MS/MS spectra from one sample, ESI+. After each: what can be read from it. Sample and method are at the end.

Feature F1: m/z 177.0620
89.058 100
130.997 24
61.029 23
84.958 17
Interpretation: Formula candidates: C4H9N4O4+, score 0.15. Low-mass fragments fit 61.029 C2H5O2+. Observed at 0.2 min.

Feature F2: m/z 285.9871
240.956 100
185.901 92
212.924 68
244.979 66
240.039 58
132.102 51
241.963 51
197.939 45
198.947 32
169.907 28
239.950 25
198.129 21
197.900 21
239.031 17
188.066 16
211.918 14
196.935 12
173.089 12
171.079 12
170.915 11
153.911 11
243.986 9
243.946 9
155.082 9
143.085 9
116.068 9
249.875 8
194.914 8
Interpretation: Likely inorganic or metal-containing ion. A better scan would help confirm this. (p = 0.75). Observed at 1.0 min.

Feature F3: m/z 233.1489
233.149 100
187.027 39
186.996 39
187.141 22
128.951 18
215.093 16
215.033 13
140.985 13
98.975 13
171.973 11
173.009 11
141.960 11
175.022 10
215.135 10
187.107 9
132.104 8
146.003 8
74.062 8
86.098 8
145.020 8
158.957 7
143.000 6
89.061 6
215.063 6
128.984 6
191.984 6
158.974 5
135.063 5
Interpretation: Mass differences fit C2H6O to 187.107. Low-mass fragments fit 89.061 C4H9O2+. Possible markers: 89.061 (polyethylene glycol unit). Observed at 1.1 min.

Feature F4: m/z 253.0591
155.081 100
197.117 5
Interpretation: Formula candidates: C9H12F3N2OS+, score 0.71. Top candidate: [M+H]+ of C9H11F3N2OS. Observed at 1.1 min.

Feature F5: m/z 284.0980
152.057 100 (C5H6N5O+)
155.081 29
Interpretation: Ion formula probably C10H14N5O5+. A better scan would help confirm this. (p = 0.70). Observed at 1.1 min.

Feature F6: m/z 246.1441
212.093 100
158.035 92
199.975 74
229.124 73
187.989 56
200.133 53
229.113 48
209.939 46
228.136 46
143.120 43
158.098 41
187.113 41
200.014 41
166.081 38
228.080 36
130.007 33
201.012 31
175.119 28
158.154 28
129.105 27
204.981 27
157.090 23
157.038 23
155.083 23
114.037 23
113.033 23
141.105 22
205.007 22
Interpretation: Mass differences fit H2O to 228.136. Observed at 1.2 min.

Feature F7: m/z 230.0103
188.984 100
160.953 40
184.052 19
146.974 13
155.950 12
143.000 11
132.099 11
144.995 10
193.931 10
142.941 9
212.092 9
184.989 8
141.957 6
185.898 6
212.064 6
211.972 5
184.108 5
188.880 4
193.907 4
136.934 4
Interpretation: Likely inorganic or metal-containing ion. (p = 0.80). Observed at 1.2 min.

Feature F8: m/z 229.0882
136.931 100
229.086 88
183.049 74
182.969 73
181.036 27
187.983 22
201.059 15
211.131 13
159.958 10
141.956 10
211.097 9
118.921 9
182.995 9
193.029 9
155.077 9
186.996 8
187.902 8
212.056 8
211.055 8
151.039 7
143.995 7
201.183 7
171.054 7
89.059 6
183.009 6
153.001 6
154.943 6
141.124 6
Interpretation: Mass differences fit C2H4 to 201.059, C2H6O to 183.049. Low-mass fragments fit 89.059 C4H9O2+. Observed at 1.2 min.

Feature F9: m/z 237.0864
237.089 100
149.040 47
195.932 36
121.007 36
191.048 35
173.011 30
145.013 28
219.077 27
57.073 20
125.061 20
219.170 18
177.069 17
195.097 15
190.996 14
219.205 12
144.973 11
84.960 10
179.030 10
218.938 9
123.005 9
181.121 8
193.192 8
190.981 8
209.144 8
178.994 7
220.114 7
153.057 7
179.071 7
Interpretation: Mass differences fit H2O to 219.077. Observed at 1.2 min.

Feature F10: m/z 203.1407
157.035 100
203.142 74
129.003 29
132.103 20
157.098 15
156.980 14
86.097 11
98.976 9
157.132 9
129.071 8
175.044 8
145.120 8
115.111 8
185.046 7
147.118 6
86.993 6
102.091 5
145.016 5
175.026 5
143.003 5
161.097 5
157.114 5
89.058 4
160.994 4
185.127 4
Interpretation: Low-mass fragments fit 147.118 C11H15+, 129.071 C10H9+, 86.097 C5H12N+. Observed at 1.3 min.

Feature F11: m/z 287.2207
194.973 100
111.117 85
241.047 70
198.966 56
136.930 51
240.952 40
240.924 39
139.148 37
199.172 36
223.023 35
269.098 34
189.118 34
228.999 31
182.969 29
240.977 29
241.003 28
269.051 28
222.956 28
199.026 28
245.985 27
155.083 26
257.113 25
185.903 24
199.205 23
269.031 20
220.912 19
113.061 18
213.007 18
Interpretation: Low-mass fragments fit 139.148 C10H19+, 113.061 C6H9O2+, 111.117 C8H15+. Observed at 1.3 min.

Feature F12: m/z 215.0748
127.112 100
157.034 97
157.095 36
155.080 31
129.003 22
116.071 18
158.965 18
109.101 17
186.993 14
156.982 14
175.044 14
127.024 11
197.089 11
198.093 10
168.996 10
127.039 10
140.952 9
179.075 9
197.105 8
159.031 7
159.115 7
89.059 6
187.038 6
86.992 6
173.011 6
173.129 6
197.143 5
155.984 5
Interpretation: Low-mass fragments fit 89.059 C4H9O2+. Observed at 1.3 min.

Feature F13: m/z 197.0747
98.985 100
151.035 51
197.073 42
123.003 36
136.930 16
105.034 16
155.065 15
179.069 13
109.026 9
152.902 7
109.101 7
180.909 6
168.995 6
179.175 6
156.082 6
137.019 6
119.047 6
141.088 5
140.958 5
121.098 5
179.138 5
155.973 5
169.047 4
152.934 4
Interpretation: Mass differences fit C2H2O to 155.065, C2H6O to 151.035. Observed at 1.3 min.

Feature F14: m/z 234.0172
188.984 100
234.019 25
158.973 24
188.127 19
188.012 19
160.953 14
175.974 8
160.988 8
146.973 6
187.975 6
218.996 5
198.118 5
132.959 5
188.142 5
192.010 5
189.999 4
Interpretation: Likely inorganic or metal-containing ion. (p = 0.80). Observed at 1.3 min.

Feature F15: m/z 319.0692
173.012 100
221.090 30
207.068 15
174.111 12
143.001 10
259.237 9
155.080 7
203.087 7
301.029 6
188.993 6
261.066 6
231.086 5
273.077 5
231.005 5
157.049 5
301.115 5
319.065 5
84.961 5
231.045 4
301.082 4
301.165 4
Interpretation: Formula candidates: C11H16N2O7P+, score 0.15. Mass differences fit C6H10O4 to 173.012. Observed at 1.3 min.

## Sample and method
Mass spectrometer: TripleTOF 5600
Run type: pooled QC
Method: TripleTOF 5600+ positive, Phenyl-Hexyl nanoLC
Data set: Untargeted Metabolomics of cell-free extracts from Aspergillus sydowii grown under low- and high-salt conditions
